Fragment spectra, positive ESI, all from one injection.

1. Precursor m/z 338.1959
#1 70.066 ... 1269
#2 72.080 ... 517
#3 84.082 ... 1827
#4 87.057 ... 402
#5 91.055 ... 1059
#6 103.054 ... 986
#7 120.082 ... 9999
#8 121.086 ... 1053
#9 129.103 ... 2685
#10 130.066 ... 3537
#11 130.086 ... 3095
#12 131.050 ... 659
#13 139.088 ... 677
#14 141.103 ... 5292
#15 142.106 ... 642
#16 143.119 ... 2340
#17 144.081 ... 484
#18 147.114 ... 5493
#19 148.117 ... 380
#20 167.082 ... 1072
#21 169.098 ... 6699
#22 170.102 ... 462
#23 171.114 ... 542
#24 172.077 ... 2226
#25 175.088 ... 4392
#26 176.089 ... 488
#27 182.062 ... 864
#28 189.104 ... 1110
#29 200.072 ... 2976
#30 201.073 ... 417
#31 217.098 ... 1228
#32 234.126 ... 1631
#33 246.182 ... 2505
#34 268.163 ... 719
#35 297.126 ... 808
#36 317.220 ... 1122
Best ion formula, uncertain: C16H29NNaO5+. Another ion of the same compound would help confirm this. It comes off at 3.3 min.

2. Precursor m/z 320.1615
#1 70.067 ... 3315 "C4H8N+"
#2 71.070 ... 518
#3 85.031 ... 538
#4 86.097 ... 1284 "C5H12N+"
#5 120.082 ... 6718 "C8H10N+"
#6 121.086 ... 1284
#7 171.100 ... 9999
#8 172.104 ... 1230
#9 217.136 ... 1230 "C13H17N2O+ loss of C3H5NO3"
#10 218.138 ... 518
#11 223.113 ... 1734
#12 248.085 ... 652
Tentatively Pro-Phe-Gly, O=C(O)CNC(=O)C(Cc1ccccc1)NC(=O)C1CCCN1 or a related isomer (C16H21N3O4, [M+H]+). Likely class: Polypeptides. It comes off at 3.3 min.
Structure candidates for C16H21N3O4 [M+H]+, most likely first: Pro-Phe-Gly, O=C(O)CNC(=O)C(Cc1ccccc1)NC(=O)C1CCCN1: 0.60; none of these: 0.40

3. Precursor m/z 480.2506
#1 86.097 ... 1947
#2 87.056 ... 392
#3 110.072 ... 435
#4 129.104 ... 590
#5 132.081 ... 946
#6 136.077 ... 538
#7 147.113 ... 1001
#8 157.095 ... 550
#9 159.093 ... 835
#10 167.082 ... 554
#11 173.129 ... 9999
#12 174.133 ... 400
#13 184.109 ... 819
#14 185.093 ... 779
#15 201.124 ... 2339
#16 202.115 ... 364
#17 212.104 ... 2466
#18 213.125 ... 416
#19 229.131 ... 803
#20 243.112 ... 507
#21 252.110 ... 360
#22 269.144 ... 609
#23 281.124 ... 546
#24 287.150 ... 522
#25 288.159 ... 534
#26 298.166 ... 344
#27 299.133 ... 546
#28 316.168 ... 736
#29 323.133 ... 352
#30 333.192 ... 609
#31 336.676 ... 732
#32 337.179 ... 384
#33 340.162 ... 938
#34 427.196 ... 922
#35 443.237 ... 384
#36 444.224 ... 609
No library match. Formula: undetermined. Small ions: 147.113 C6H15N2O2+, 132.081 C9H10N+, 129.104 C6H13N2O+, 86.097 C5H12N+. Possible markers: 86.097 (leucine or isoleucine immonium). It comes off at 3.4 min.

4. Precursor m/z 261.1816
#1 84.044 ... 448 "C4H6NO+ loss of C8H19NO3"
#2 84.082 ... 405 "C5H10N+ loss of C7H15NO4"
#3 100.078 ... 816
#4 117.069 ... 307
#5 140.958 ... 304
#6 143.073 ... 506
#7 144.082 ... 9999 "C10H10N+ loss of C2H15NO4"
#8 145.084 ... 1476
#9 161.112 ... 304
#10 176.985 ... 654
#11 215.178 ... 1816 "C11H23N2O2+ loss of CH2O2"
#12 261.182 ... 3286 "C12H25N2O4+ (precursor)"
Best ion formula, uncertain: C12H25N2O4+. This scan alone may not settle the call. It comes off at 3.0 min.

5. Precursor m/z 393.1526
#1 86.098 ... 494 "C5H12N+"
#2 110.070 ... 590
#3 129.071 ... 622 "C10H9+"
#4 129.103 ... 520 "C6H13N2O+"
#5 216.089 ... 9999
#6 217.092 ... 2073
#7 225.068 ... 622 "C13H9N2O2+ loss of C3H12N4O4"
#8 230.106 ... 1341 "C11H12N5O+ loss of C5H9NO5"
#9 240.087 ... 4672 "C11H14NO5+ loss of C5H7N5O"
#10 241.096 ... 815
#11 246.096 ... 1174
#12 268.084 ... 1033
#13 272.113 ... 783
#14 300.112 ... 7778 "C14H14N5O3+ loss of C2H7NO3"
#15 301.113 ... 725
#16 315.118 ... 873
#17 361.122 ... 578
#18 393.152 ... 763 "C16H21N6O6+ (precursor)"
Tentatively COC(=O)NC(C(=O)OC)C(O)Cc1c(C)nc2n(C)c3nc[nH]c3c(=O)n12 (C16H20N6O6, [M+H]+). It comes off at 3.4 min.
Structure candidates for C16H20N6O6 [M+H]+, most likely first: COC(=O)NC(C(=O)OC)C(O)Cc1c(C)nc2n(C)c3nc[nH]c3c(=O)n12: 0.65; COC(=O)NC(CC(O)c1c(C)nc2n(C)c3nc[nH]c3c(=O)n12)C(=O)OC (in silico): 0.03; none of these: 0.32

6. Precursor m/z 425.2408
#1 70.066 ... 1478 "C4H8N+"
#2 72.080 ... 673 "C4H10N+"
#3 84.044 ... 513
#4 86.097 ... 1194 "C5H12N+"
#5 87.053 ... 561
#6 101.070 ... 509 "C4H9N2O+"
#7 110.074 ... 1390
#8 115.051 ... 485 "C4H7N2O2+"
#9 116.071 ... 1587 "C5H10NO2+"
#10 129.104 ... 1659 "C6H13N2O+"
#11 130.087 ... 320
#12 147.114 ... 1518 "C6H15N2O2+"
#13 150.065 ... 429
#14 155.120 ... 316
#15 157.093 ... 356
#16 167.085 ... 433 "C13H11+"
#17 170.102 ... 341
#18 171.113 ... 320
#19 178.133 ... 437 "C10H16N3+"
#20 179.122 ... 316
#21 181.098 ... 381
#22 183.116 ... 352
#23 197.134 ... 405 "C15H17+"
#24 201.126 ... 565 "C9H17N2O3+"
#25 209.132 ... 573 "C16H17+"
#26 213.125 ... 9999 "C10H17N2O3+"
#27 214.130 ... 845
#28 244.168 ... 2380
#29 245.168 ... 605
#30 268.147 ... 381
#31 278.124 ... 348
#32 324.154 ... 341
#33 325.162 ... 324
#34 355.200 ... 773 "C16H27N4O5+ loss of C4H6O"
#35 410.178 ... 473
#36 423.180 ... 393
Ion formula C20H33N4O6+; adduct and structure open. This scan alone may not settle the call. It comes off at 3.3 min.

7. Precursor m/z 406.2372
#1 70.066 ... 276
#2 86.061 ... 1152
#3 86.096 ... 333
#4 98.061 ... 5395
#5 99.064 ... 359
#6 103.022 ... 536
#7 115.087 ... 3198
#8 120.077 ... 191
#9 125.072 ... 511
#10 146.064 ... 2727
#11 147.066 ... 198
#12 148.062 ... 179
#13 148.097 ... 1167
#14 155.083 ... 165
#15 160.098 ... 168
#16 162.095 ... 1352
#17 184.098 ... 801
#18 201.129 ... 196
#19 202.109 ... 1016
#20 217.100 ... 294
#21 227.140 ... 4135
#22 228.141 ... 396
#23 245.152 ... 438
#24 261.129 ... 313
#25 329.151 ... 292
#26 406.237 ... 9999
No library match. Candidate ion formulas, none certain: C18H36N3O5S+ (score 0.13, explains 94%). Small ions: 148.097 C6H14NO3+, 115.087 C5H11N2O+, 86.096 C5H12N+, 86.061 C4H8NO+, 70.066 C4H8N+. It comes off at 3.0 min.

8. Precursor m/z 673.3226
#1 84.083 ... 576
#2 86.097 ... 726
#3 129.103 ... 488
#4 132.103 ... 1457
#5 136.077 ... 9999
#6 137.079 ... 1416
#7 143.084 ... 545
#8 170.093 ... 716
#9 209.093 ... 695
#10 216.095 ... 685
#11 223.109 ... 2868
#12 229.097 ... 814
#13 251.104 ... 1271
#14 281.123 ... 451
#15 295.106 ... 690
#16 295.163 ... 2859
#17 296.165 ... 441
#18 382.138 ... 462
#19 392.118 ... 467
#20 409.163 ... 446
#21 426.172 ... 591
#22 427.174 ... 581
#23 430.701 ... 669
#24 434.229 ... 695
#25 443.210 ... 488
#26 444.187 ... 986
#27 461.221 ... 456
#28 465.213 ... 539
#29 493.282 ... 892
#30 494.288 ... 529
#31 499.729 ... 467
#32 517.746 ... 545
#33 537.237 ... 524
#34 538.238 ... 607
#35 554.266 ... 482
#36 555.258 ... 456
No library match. Formula: undetermined. Small ions: 136.077 C8H10NO+, 86.097 C5H12N+. Possible markers: 136.077 (tyrosine immonium). It comes off at 3.5 min.

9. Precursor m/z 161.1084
#1 91.055 ... 751 "C7H7+ loss of C3H6N2"
#2 103.055 ... 518 "C8H7+ loss of C2H6N2"
#3 115.055 ... 1957 "C9H7+ loss of CH6N2"
#4 116.059 ... 408
#5 117.069 ... 2164 "C9H9+ loss of CH4N2"
#6 127.055 ... 426
#7 128.051 ... 308
#8 143.074 ... 4484
#9 144.081 ... 9999 "C10H10N+ loss of NH3"
#10 145.068 ... 326
#11 145.085 ... 954
#12 155.061 ... 553
Likely Tryptamine, NCCc1c[nH]c2ccccc12 (C10H12N2, [M+H]+). Likely class: Indoles and derivatives. It comes off at 2.9 min.
Structure candidates for C10H12N2 [M+H]+, most likely first: Tryptamine, NCCc1c[nH]c2ccccc12: 0.83; none of these: 0.17

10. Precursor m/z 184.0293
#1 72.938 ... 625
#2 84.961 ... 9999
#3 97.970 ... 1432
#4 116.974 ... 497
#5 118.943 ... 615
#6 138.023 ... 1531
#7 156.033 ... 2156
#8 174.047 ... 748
Likely inorganic or metal-containing ion. It comes off at 1.3 min.

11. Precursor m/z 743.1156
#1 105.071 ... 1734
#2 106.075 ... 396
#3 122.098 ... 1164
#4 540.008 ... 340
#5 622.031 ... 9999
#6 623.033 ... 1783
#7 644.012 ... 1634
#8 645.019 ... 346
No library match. Formula: undetermined. Small ions: 122.098 C8H12N+, 105.071 C8H9+. It comes off at 1.7 min.

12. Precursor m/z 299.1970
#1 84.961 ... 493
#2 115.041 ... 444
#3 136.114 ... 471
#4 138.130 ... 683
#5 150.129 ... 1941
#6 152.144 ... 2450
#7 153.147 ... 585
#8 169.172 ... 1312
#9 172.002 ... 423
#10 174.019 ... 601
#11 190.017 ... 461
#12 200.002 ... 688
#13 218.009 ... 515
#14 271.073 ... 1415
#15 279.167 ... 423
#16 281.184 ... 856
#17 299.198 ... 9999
Ion formula C15H27N2O4+; adduct and structure open. This scan alone may not settle the call. It comes off at 1.5 min.

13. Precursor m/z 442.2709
#1 72.081 ... 411 "C4H10N+"
#2 107.050 ... 1090 "C7H7O+"
#3 149.061 ... 516 "C9H9O2+"
#4 205.135 ... 1817 "C12H17N2O+"
#5 206.119 ... 9999 "C12H16NO2+"
#6 207.122 ... 1337
#7 220.133 ... 727 "C13H18NO2+"
#8 223.146 ... 385
#9 276.209 ... 779 "C16H26N3O+ loss of C9H10O3"
#10 277.192 ... 1142 "C16H25N2O2+ loss of C9H11NO2"
#11 294.218 ... 820 "C16H28N3O2+ loss of C9H8O2"
#12 425.244 ... 489 "C25H33N2O4+ loss of NH3"
#13 442.271 ... 1672 "C25H36N3O4+ (precursor)"
Likely formula C25H35N3O4 ([M+H]+, ion C25H36N3O4+). Likely class: Phenols. It comes off at 3.6 min.
Structure candidates for C25H35N3O4 [M+H]+, most likely first: NCCCCN(CCCNC(=O)CCc1ccc(O)cc1)C(=O)CCc1ccc(O)cc1 (in silico): 0.11; O=C(CCc1ccc(O)cc1)NCCCCNCCCNC(=O)CCc1ccc(O)cc1 (in silico): 0.05; none of these: 0.84

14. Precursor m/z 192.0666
#1 91.056 ... 713 "C7H7+ loss of C3H3NO3"
#2 106.065 ... 800 "C7H8N+ loss of C3H2O3"
#3 107.050 ... 1991 "C7H7O+ loss of C3H3NO2"
#4 107.076 ... 1848
#5 108.082 ... 3208 "C7H10N+ loss of C3O3"
#6 117.062 ... 484
#7 118.065 ... 581 "C8H8N+ loss of C2H2O3"
#8 122.061 ... 744 "C7H8NO+ loss of C3H2O2"
#9 128.050 ... 6571 "C9H6N+ loss of CH2O2 + H2O"
#10 132.044 ... 1824 "C8H6NO+ loss of C2H4O2"
#11 133.103 ... 621
#12 134.061 ... 6478 "C8H8NO+ loss of C2H2O2"
#13 135.045 ... 2771 "C8H7O2+ loss of C2H3NO"
#14 146.061 ... 9999 "C9H8NO+ loss of CH2O2"
#15 147.064 ... 973
#16 149.084 ... 1899
#17 150.092 ... 7641
#18 151.099 ... 662
#19 164.071 ... 1167 "C9H10NO2+ loss of CO"
#20 174.092 ... 932
#21 181.074 ... 3401
Likely formula C10H9NO3 ([M+H]+, ion C10H10NO3+). It comes off at 3.4 min.

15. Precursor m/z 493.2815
#1 98.097 ... 547 "C6H12N+"
#2 100.076 ... 344 "C5H10NO+"
#3 112.113 ... 615 "C7H14N+"
#4 119.050 ... 1285 "C8H7O+"
#5 120.058 ... 610
#6 129.140 ... 754 "C7H17N2+"
#7 155.120 ... 2990 "C8H15N2O+"
#8 169.134 ... 263
#9 212.177 ... 622 "C11H22N3O+"
#10 214.192 ... 821 "C11H24N3O+"
#11 229.202 ... 2093 "C11H25N4O+"
#12 230.206 ... 376
#13 251.072 ... 2312 "C16H11O3+"
#14 252.074 ... 487
#15 253.084 ... 351
#16 265.087 ... 8500 "C17H13O3+"
#17 266.090 ... 1609
#18 269.084 ... 265
#19 322.145 ... 718 "C20H20NO3+ loss of C8H17N3O"
#20 419.197 ... 742 "C25H27N2O4+ loss of C3H10N2"
#21 450.240 ... 593 "C26H32N3O4+ loss of C2H5N"
#22 464.254 ... 1437 "C27H34N3O4+ loss of CH3N"
#23 465.258 ... 437
#24 476.255 ... 713 "C28H34N3O4+ loss of NH3"
#25 477.260 ... 287
#26 493.281 ... 9999 "C28H37N4O4+ (precursor)"
Tentatively O=C1C2c3cc(ccc3OC2c2ccc(O)cc2)C2CC(O)=NCCCN1CCCCNCCCN2 or a related isomer (C28H36N4O4, [M+H]+). Likely class: 2-arylbenzofuran flavonoids. It comes off at 3.5 min.
Structure candidates for C28H36N4O4 [M+H]+, most likely first: O=C1C2c3cc(ccc3OC2c2ccc(O)cc2)C2CC(O)=NCCCN1CCCCNCCCN2: 0.35; O=C1CC2NCCCNCCCCN(CCCN1)C(=O)C=Cc1ccc(O)c(c1)Oc1ccc2cc1: 0.12; O=C1CC2NCCCNCCCCN(CCCN1)C(=O)C1c3c(cccc32)OC1c1ccc(O)cc1: 0.11; O=C1CC2NCCCCNCCCN(CCCN1)C(=O)C1c3cc2ccc3OC1c1ccc(O)cc1: 0.06; none of these: 0.36

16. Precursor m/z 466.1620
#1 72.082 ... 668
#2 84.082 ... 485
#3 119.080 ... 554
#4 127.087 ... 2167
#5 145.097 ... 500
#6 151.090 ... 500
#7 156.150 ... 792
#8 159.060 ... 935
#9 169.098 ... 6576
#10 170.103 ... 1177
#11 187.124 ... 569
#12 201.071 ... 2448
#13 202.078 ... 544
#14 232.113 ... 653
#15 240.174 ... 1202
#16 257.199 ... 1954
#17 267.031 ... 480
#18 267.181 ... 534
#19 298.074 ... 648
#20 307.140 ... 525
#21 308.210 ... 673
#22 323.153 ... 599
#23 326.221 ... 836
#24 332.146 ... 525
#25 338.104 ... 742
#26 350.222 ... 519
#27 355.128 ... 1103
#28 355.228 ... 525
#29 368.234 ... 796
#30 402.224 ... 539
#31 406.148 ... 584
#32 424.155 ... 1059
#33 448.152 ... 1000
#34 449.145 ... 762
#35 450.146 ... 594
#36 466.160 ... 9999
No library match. Candidate ion formulas, none certain: C19H29N3NaO7S+ (score 0.09, explains 92%). Precursor loses H2O to 448.152, C2H2O to 424.155. Small ions: 145.097 C6H13N2O2+, 84.082 C5H10N+, 72.082 C4H10N+. It comes off at 3.1 min.

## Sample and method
Organism or sample type: Acinonyx jubatus
Mass spectrometer: maXis
Study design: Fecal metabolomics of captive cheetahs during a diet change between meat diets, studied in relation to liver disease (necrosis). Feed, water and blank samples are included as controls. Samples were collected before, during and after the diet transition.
Health: healthy
Treatment: diet change to new meat diet
Material: feces
Method: C18 positive ESI maXis
Time: Pre-transition
Study: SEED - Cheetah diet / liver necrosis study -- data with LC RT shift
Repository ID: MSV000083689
